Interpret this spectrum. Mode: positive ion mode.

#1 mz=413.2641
413.264;100 <C24H38NaO4+ precursor>,301.140;56 <C16H22NaO4+>,189.017;15,266.326;7,299.320;6,101.060;5 <C5H9O2+>,323.812;5,75.020;5,200.222;5,162.921;5,233.148;5
Annotation: [M+Na]+ of C24H38O4; a weak lead is Dioctyl Phthalate, CCCCCCCCOC(=O)c1ccccc1C(=O)OCCCCCCCC or something close to it. Likely class: Benzene and substituted derivatives. Estimated probability 0.61. Observed at 25.6 min.
Possible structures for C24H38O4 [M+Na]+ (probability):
- Dioctyl Phthalate, CCCCCCCCOC(=O)c1ccccc1C(=O)OCCCCCCCC: 61%
- Diisooctyl phthalate, CC(C)CCCCCOC(=O)c1ccccc1C(=O)OCCCCCC(C)C: 10%
- CCCCCCC(C)OC(=O)c1ccccc1C(=O)OC(C)CCCCCC: 3%
- other: 26%

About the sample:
Source given for the study: environmental samples
Instrument: LTQ Orbitrap Elite
Study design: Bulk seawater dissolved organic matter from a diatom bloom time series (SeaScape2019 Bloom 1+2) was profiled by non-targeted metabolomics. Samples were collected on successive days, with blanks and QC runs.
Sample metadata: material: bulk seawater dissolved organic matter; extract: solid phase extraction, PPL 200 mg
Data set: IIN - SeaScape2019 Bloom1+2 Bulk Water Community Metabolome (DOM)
